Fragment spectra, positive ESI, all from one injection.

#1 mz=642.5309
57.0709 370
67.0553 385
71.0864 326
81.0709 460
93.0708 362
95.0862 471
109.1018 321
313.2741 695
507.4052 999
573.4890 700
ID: Tentative formulas, best first: C37H72NO7+, score 0.87. Under C37H72NO7+: fragments: 313.2741 C19H37O3+, 109.1018 C8H13+, 95.0862 C7H11+, 93.0708 C7H9+, 81.0709 C6H9+, 71.0864 C5H11+, 67.0553 C5H7+, 57.0709 C4H9+. Eluted at 453 s.

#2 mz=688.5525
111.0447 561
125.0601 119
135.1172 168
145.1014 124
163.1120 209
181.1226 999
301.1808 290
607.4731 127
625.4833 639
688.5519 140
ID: Tentative formulas, best first: C42H74NO6+, score 0.82. The first would be C42H70O6 as [M+NH4]+. Under C42H74NO6+: main product ions: 625.4833 C40H65O5+, 607.4731 C40H63O4+, 301.1808 C19H25O3+, 181.1226 C11H17O2+, 163.1120 C11H15O+, 145.1014 C11H13+, 135.1172 C10H15+, 125.0601 C7H9O2+, 111.0447 C6H7O2+. Eluted at 453 s.

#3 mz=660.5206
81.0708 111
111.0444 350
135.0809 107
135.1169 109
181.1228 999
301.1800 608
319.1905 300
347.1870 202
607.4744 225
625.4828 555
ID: Best ion formula, uncertain: C40H70NO6+. Eluted at 454 s.
Candidates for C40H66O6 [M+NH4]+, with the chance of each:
Cc1c(C)c2c(c(C)c1OCC(=O)CC(CCC(=O)C(C)C)C(=O)O)CCC(C)(CCCC(C)CCCC(C)CCCC(C)C)O2, p=0.11
not listed, p=0.89
Peak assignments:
625.4828 C40H65O5+ loss of H2O + NH3
607.4744 C40H63O4+ loss of 2 H2O + NH3
347.1870 C20H27O5+
319.1905 C19H27O4+
301.1800 C19H25O3+
181.1228 C11H17O2+
135.1169 C10H15+
135.0809 C9H11O+
111.0444 C6H7O2+
81.0708 C6H9+

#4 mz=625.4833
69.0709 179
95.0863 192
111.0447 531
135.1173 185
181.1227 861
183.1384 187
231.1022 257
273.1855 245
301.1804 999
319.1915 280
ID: Ion formula C40H65O5+; adduct and structure open. Likely class: Prenol lipids. A better scan would help confirm this. Eluted at 456 s.
Peak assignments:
319.1915 C19H27O4+
301.1804 C19H25O3+
273.1855 C18H25O2+
231.1022 C14H15O3+
183.1384 C11H19O2+
181.1227 C11H17O2+
135.1173 C10H15+
111.0447 C6H7O2+
95.0863 C7H11+
69.0709 C5H9+

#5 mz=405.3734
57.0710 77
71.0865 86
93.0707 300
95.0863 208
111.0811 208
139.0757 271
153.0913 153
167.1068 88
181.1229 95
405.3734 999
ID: Tentative formulas, best first: C27H49O2+, score 0.90. Under C27H49O2+: fragments: 181.1229 C11H17O2+, 167.1068 C10H15O2+, 153.0913 C9H13O2+, 139.0757 C8H11O2+, 111.0811 C7H11O+, 95.0863 C7H11+, 93.0707 C7H9+, 71.0865 C5H11+, 57.0710 C4H9+. Eluted at 457 s.

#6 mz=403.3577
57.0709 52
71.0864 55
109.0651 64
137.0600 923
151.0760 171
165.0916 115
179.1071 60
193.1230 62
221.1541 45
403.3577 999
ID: Best ion formula, uncertain: C27H47O2+. A better scan would help confirm this. Eluted at 458 s.
Peak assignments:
403.3577 precursor
221.1541 C14H21O2+ loss of C13H26
193.1230 C12H17O2+
179.1071 C11H15O2+
165.0916 C10H13O2+
151.0760 C9H11O2+
137.0600 C8H9O2+
109.0651 C7H9O+
71.0864 C5H11+
57.0709 C4H9+

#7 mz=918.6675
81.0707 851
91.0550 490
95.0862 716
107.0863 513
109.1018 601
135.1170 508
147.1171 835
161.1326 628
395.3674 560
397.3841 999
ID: Small ions: 161.1326 C12H17+, 147.1171 C11H15+, 135.1170 C10H15+, 109.1018 C8H13+, 107.0863 C8H11+, 95.0862 C7H11+, 91.0550 C7H7+, 81.0707 C6H9+. Commonly read as 91.0550 (benzyl or tropylium), though other structures fit. Eluted at 459 s.

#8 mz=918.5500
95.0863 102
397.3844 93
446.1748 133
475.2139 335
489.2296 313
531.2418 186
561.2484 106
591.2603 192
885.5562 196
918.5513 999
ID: Small ions: 95.0863 C7H11+. Eluted at 466 s.

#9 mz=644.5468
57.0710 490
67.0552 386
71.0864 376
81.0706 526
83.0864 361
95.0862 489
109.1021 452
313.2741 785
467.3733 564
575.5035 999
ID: Ion formula C37H74NO7+; adduct and structure open. Eluted at 466 s.
Peak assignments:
313.2741 C19H37O3+
109.1021 C8H13+
95.0862 C7H11+
83.0864 C6H11+
81.0706 C6H9+
71.0864 C5H11+
67.0552 C5H7+
57.0710 C4H9+

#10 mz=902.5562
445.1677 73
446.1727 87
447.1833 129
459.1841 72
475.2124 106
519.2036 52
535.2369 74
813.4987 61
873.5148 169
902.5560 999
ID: Best ion formula, uncertain: C55H73N4O7+. What was isolated is the M+1 isotope of that ion. Eluted at 469 s.

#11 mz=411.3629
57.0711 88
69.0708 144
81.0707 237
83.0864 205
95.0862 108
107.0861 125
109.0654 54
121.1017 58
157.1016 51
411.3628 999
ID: Ion formula C29H47O+; adduct and structure open. A better scan would help confirm this. Eluted at 475 s.
Candidates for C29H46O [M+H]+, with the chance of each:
CCC(CCC(C)C1CCC2C3CC=C4CC(=O)C=CC4(C)C3CCC12C)C(C)C, p=0.13
Stigmasta-3,5-dien-7-one, CCC(CCC(C)C1CCC2C3C(=O)C=C4C=CCCC4(C)C3CCC12C)C(C)C, p=0.09
not listed, p=0.78
Peak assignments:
411.3628 precursor
157.1016 C12H13+
109.0654 C7H9O+
107.0861 C8H11+
95.0862 C7H11+
83.0864 C6H11+
81.0707 C6H9+
69.0708 C5H9+
57.0711 C4H9+

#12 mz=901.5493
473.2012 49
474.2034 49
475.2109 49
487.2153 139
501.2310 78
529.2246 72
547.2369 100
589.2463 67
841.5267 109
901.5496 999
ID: Ion C55H73N4O7+, likely [M+H]+ of C55H72N4O7; structure open. Likely class: Tetrapyrroles and derivatives. Eluted at 481 s.
Peak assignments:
901.5496 precursor
841.5267 C53H69N4O5+ loss of C2H4O2
589.2463 C35H33N4O5+
547.2369 C33H31N4O4+
474.2034 C27H28N3O5+

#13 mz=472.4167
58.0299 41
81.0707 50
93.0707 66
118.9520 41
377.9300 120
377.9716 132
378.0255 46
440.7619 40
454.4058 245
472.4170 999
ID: Small ions: 93.0707 C7H9+, 81.0707 C6H9+. Eluted at 495 s.

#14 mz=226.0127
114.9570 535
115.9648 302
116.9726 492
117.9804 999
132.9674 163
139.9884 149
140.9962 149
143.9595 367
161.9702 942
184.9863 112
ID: Reads as inorganic or metal-containing ion. Eluted at 510 s.

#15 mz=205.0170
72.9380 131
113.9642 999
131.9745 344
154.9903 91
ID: Reads as inorganic or metal-containing ion. Eluted at 511 s.

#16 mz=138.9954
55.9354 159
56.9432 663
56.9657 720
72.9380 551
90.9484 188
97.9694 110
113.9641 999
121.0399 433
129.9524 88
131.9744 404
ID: Reads as inorganic or metal-containing ion. Eluted at 513 s.

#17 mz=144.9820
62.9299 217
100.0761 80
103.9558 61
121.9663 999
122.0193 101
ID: Reads as inorganic or metal-containing ion. A better scan would help confirm this. Eluted at 514 s.

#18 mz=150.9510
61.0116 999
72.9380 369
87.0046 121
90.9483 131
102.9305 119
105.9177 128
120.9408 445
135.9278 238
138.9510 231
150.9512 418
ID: Reads as inorganic or metal-containing ion. Eluted at 523 s.

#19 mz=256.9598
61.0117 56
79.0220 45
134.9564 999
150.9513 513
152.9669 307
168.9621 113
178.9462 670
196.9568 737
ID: Reads as inorganic or metal-containing ion. Eluted at 537 s.

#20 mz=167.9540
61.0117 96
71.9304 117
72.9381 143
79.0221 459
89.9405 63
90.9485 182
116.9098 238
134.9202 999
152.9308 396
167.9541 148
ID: Reads as iron adduct ion (FeC2H8O3S+). Eluted at 538 s.

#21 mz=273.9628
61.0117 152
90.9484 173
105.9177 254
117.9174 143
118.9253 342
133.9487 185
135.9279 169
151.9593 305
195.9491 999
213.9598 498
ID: Reads as inorganic or metal-containing ion. Eluted at 539 s.

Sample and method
Species: Jatropha mahafalensis
Mass spectrometer: Q Exactive
Preparation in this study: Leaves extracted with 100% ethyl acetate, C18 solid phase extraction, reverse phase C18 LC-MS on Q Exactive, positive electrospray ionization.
Study design: A toy ecometabolomics dataset of leaf extracts from many tropical plant species, each species sampled once or twice. It was built for a workshop on synthesising plant metabolomics with biodiversity and ecology. There is no treatment contrast.
Extract: ethyl acetate (100%)
Material: leaves
Method: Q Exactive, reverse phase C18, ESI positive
Dataset: sdiv ecometabolomics toydataset
Accession: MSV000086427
